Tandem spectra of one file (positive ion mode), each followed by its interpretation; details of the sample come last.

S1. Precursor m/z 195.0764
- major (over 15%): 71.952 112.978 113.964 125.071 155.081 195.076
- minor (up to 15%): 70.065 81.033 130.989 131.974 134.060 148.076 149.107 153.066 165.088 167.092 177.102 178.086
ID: Best ion formula, uncertain: C9H11N2O3+. Retention 427 s.
Peak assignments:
  m/z 195.076 precursor
  m/z 153.066 C7H9N2O2+
  m/z 125.071 C6H9N2O+
  m/z 70.065 C4H8N+

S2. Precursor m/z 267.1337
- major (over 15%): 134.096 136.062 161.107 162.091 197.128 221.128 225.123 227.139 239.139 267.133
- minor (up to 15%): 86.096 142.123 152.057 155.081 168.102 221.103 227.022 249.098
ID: Best ion formula, uncertain: C13H19N2O4+. This spectrum alone may not be enough to confirm it. Retention 438 s.
Peak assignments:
  m/z 267.133 precursor
  m/z 239.139 C12H19N2O3+
  m/z 225.123 C11H17N2O3+
  m/z 221.128 C12H17N2O2+
  m/z 197.128 C10H17N2O2+
  m/z 168.102 C9H14NO2+
  m/z 162.091 C10H12NO+
  m/z 161.107 C10H13N2+
  m/z 155.081 C7H11N2O2+
  m/z 142.123 C8H16NO+
  m/z 134.096 C9H12N+
  m/z 86.096 C5H12N+
Candidates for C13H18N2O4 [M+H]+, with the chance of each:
  COC(=O)c1cc(NC(CC(C)C)C(=O)O)ccn1: 0.12
  COC(=O)c1ccc(NC(CC(C)C)C(=O)O)cn1 (in silico): 0.11
  not listed: 0.77

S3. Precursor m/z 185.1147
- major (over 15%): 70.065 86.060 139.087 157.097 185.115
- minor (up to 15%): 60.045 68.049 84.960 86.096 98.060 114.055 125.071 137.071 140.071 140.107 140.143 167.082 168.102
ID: Fragments with one fitting formula: 157.097 C7H13N2O2+, 140.107 C8H14NO+, 140.071 C7H10NO2+, 139.087 C7H11N2O+, 125.071 C6H9N2O+, 114.055 C5H8NO2+. No confident formula. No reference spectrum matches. Retention 449 s.

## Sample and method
Source: Micromonospora chokoriensis
MS platform: Q Exactive
Method: Q Exactive
Medium: A1 agar
Extract: Bligh and Dyer extraction, lower layer, methanol reconstituted
Dataset: Micromonospora DesFerrioxamines
MassIVE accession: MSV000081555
